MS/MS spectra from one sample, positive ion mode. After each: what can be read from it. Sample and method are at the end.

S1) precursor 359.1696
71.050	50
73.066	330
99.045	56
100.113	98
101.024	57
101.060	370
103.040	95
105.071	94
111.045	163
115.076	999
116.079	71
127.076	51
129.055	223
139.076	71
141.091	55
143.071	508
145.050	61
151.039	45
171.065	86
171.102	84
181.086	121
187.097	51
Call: By mass alone: 105.071 C8H9+, 103.040 C4H7O3+, 101.060 C5H9O2+, 73.066 C4H9O+. Formula candidates: C17H27O8+, score 0.70. Top candidate: [M+H]+ of C17H26O8. tR 7.4 min.

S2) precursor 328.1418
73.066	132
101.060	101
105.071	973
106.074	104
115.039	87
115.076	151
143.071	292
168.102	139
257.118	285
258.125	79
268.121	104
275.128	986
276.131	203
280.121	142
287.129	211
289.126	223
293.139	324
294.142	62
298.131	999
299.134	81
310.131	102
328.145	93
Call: Neutral losses: CH2O to 298.131, C2H4O2 to 268.121. By mass alone: 115.039 C5H7O3+, 105.071 C8H9+, 101.060 C5H9O2+, 73.066 C4H9O+. tR 7.4 min.

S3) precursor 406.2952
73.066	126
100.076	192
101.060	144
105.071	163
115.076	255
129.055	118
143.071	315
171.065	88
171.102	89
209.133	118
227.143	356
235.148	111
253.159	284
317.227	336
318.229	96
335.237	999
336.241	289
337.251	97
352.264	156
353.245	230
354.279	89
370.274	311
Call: Neutral losses: 2 H2O to 370.274, 3 H2O to 352.264. Likely formula C24H39NO4 ([M+H]+, ion C24H40NO4+). Likely class: Steroids and steroid derivatives. tR 7.4 min.

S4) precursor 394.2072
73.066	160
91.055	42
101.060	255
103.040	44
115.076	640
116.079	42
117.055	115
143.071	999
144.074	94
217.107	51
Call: Ion formula probably C17H32NO9+. tR 7.4 min.

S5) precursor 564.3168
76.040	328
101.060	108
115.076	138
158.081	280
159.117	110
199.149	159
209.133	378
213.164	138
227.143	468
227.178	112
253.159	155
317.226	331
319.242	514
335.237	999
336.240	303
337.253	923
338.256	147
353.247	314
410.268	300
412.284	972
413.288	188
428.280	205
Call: Likely formula C30H45NO9 ([M+H]+, ion C30H46NO9+). tR 7.4 min.

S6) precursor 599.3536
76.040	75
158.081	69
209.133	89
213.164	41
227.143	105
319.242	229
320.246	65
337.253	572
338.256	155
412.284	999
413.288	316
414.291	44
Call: Likely formula C30H47NO10 ([M+NH4]+, ion C30H51N2O10+). Another ion of the same compound would help confirm this. tR 7.4 min.

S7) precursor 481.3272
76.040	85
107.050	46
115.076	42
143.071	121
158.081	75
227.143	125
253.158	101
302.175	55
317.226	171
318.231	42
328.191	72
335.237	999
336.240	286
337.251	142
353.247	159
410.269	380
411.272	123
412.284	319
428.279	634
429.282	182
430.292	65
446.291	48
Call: Fragment formulas: 428.279 C26H38NO4+, 410.269 C26H36NO3+, 353.247 C24H33O2+, 337.251 C19H33N2O3+, 335.237 C24H31O+, 317.226 C24H29+. [M+NH4]+ of C26H41NO6; a weak lead is 7-oxo-glycodeoxycholate, CC(CCC(=O)NCC(=O)O)C1CCC2C3C(=O)CC4CC(O)CCC4(C)C3CC(O)C12C or something close to it. Likely class: Steroids and steroid derivatives. tR 7.4 min.
Candidates for C26H41NO6 [M+NH4]+, with the chance of each: 7-oxo-glycodeoxycholate, CC(CCC(=O)NCC(=O)O)C1CCC2C3C(=O)CC4CC(O)CCC4(C)C3CC(O)C12C, p=0.36 | not listed, p=0.64

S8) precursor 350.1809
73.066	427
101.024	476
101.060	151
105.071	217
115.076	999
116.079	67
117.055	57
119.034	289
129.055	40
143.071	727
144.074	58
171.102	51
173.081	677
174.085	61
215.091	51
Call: Assigned ions: 173.081 C8H13O4+, 115.076 C6H11O2+, 101.024 C4H5O3+, 73.066 C4H9O+. Likely formula C15H24O8 ([M+NH4]+, ion C15H28NO8+). tR 7.4 min.

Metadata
Organism or sample type: Fusarium fujikuroi
Acquired on: Q Exactive
Study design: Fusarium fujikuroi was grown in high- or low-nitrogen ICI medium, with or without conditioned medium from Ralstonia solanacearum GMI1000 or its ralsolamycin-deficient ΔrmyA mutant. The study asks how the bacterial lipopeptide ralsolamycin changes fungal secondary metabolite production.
Sample metadata: treatment: conditioned medium of R. solanacearum ΔrmyA mutant (no ralsolamycin); medium: high-nitrogen ICI medium (60 mM NH4NO3); material: culture extract
Data set: Fusarium
